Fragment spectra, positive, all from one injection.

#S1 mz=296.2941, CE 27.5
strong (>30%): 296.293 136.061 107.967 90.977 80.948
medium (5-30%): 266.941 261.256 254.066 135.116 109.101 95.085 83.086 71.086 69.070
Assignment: Mass differences fit H2O + NH3 to 261.256. By mass alone: 109.101 C8H13+, 95.085 C7H11+, 83.086 C6H11+, 71.086 C5H11+, 69.070 C5H9+. Retention time: 12.5 min.

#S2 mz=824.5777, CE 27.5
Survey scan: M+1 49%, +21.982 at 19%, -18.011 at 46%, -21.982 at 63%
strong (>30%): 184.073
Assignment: Probably PC 38:5;O, C46H82NO9P, as [M+H]+. Retention time: 12.3 min.

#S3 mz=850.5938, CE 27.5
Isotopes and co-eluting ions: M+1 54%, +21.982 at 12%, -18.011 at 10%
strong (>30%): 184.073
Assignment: C48H85NO9P+; most likely C48H84NO9P as [M+H]+. No structure assigned. Retention time: 12.1 min.

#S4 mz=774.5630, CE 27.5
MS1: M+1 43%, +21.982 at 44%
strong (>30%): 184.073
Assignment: C42H81NO9P+; most likely C42H80NO9P as [M+H]+. No structure assigned. Retention time: 12.2 min.

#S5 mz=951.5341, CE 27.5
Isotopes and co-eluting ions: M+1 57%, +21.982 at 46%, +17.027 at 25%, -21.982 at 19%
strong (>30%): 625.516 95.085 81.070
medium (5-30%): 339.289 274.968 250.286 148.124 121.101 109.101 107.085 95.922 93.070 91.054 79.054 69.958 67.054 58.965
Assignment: By mass alone: 121.101 C9H13+, 109.101 C8H13+, 107.085 C8H11+, 95.085 C7H11+, 93.070 C7H9+, 91.054 C7H7+, 81.070 C6H9+, 79.054 C6H7+, 67.054 C5H7+. Retention time: 12.1 min.

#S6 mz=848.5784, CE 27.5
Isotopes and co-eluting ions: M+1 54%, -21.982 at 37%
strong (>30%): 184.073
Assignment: Ion formula probably C48H83NO9P+. Likely class: Glycerophospholipids. Retention time: 12.4 min.

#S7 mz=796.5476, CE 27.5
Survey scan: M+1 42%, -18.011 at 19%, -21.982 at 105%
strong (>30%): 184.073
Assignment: Probably PC 36:5;O, C44H78NO9P, as [M+H]+. Retention time: 12.3 min.

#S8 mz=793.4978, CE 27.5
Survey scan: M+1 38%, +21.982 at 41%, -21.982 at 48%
strong (>30%): 457.232 [C21H39NaO7P+] 359.256 [C21H36NaO3+] 337.273 [C21H37O3+] 120.966
medium (5-30%): 244.289 93.952
weak (<5%): 331.169 [C23H23O2+]
Assignment: C42H75NaO10P+; most likely C42H75O10P as [M+Na]+. No structure assigned. Likely class: Glycerophospholipids. Retention time: 12.3 min.

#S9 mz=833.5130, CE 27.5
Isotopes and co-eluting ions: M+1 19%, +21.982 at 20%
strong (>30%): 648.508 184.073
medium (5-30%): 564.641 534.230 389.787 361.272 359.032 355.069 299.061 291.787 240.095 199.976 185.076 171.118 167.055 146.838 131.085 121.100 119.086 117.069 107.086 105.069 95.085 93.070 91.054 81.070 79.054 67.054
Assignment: A weak lead: PS 40:8, C46H74NO10P, [M+H]+. What was isolated is the M+1 isotope of that ion. Retention time: 12.4 min.

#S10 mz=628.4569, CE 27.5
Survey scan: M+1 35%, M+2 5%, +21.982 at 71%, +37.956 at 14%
strong (>30%): 628.459 [precursor] 610.446 [C33H65NNaO5S+ loss of H2O] 530.486 398.234 [C19H37NNaO4S+] 374.232 [C17H37NNaO4S+] 356.223 [C17H35NNaO3S+] 294.240 [C16H33NNaO2+] 104.962 [H2NaO3S+] 89.059
medium (5-30%): 620.345 567.776 410.209 339.196 276.230 [C16H31NNaO+] 241.918 133.086 102.127 [C6H16N+] 82.026 [C2H5NNaO+]
Assignment: Ion formula probably C33H67NNaO6S+. Retention time: 12.0 min.

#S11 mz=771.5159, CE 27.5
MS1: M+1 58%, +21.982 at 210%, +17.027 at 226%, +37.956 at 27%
strong (>30%): 337.272 [C21H37O3+]
medium (5-30%): 95.085 [C7H11+] 81.070 [C6H9+]
weak (<5%): 184.073 97.101 [C7H13+] 69.070 [C5H9+]
Assignment: C42H76O10P+; most likely C42H75O10P as [M+H]+. No structure assigned. Retention time: 12.3 min.

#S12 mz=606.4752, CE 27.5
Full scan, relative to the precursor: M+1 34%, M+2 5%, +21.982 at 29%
strong (>30%): 352.251 [C17H38NO4S+] 334.240 [C17H36NO3S+]
medium (5-30%): 588.463 [C33H66NO5S+ loss of H2O] 570.452 124.006 [C2H6NO3S+]
weak (<5%): 83.085 [C6H11+]
Assignment: C33H68NO6S+; most likely C33H67NO6S as [M+H]+. No structure assigned. Retention time: 12.1 min.
Chance of each structure for C33H67NO6S [M+H]+: 0.07 CC(C)CCCCCCCCCCCC(O)C(=O)NC(CS(=O)(=O)O)C(O)CCCCCCCCCCCC(C)C (in silico); 0.04 CCCCCCCCCCCCCCC(O)C(=O)NC(CS(=O)(=O)O)C(O)CCCCCCCCCCCCCC; 0.89 not listed

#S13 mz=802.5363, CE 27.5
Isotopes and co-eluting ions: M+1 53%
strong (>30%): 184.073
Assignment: C46H77NO8P+; most likely C46H76NO8P as [M+H]+. No structure assigned. Retention time: 12.3 min.

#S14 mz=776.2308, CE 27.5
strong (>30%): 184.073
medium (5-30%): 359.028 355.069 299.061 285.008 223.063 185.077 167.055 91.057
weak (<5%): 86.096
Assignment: Likely siloxane background ion. The spectrum may be mixed. Retention time: 12.2 min.

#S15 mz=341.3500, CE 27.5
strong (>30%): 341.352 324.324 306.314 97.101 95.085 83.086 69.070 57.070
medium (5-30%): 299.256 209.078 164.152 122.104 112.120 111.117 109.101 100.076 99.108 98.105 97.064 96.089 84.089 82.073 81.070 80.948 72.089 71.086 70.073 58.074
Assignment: Mass differences fit NH3 to 324.324, H2O + NH3 to 306.314. By mass alone: 111.117 C8H15+, 109.101 C8H13+, 100.076 C5H10NO+, 97.101 C7H13+, 97.064 C6H9O+, 95.085 C7H11+, 83.086 C6H11+, 81.070 C6H9+, 71.086 C5H11+, 69.070 C5H9+, 57.070 C4H9+. Retention time: 12.5 min.

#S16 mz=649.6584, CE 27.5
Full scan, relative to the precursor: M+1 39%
strong (>30%): 312.325 [C20H42NO+]
medium (5-30%): 338.341 [C22H44NO+] 321.315 [C22H41O+] 303.304 [C22H39+] 111.116 [C8H15+]
weak (<5%): 135.116 [C10H15+] 97.101 [C7H13+] 95.085 [C7H11+] 83.085 [C6H11+]
Assignment: Ion formula probably C42H85N2O2+. Retention time: 12.5 min.

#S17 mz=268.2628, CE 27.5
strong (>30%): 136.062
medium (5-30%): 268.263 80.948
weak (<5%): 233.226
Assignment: Ion formula probably C17H34NO+. The call may need more than this one scan. Much of the strong signal is not assigned to this ion. Retention time: 12.5 min.

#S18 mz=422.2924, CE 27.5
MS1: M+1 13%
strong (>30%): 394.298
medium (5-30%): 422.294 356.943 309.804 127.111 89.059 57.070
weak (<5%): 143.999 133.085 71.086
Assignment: Mass differences fit CO to 394.298. Ranked ion formulas (unconfirmed): C21H44NO5S+ 0.87. Assuming C21H44NO5S+: fragments: 394.298 C20H44NO4S+, 127.111 C8H15O+, 71.086 C5H11+, 57.070 C4H9+. Retention time: 12.5 min.

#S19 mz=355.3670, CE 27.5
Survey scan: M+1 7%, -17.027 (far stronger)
strong (>30%): 338.339 303.304 97.101 [C7H13+] 83.085 [C6H11+] 71.086 [C5H11+]
medium (5-30%): 321.314 278.117 265.865 171.813 135.116 [C10H15+] 129.992 128.107 [C7H14NO+] 125.157 123.117 [C9H15+] 121.101 [C9H13+] 111.116 [C8H15+] 109.101 [C8H13+] 107.941 103.075 97.065 [C6H9O+] 95.085 [C7H11+] 85.101 [C6H13+] 81.070 [C6H9+] 80.948 57.070 [C4H9+]
Assignment: Ion formula C22H47N2O+; adduct and structure open. Retention time: 12.5 min.

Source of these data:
Acquired on: Thermo Q Exactive Orbitrap
Sample: method: positive mode; run type: pooled QC; genotype: WT; treatment: Control Diet; sample source: Heart; chromatography: Reversed phase; Imtakt Cadenza CD-C18 (150 x 2.1mm, 3um)
Project: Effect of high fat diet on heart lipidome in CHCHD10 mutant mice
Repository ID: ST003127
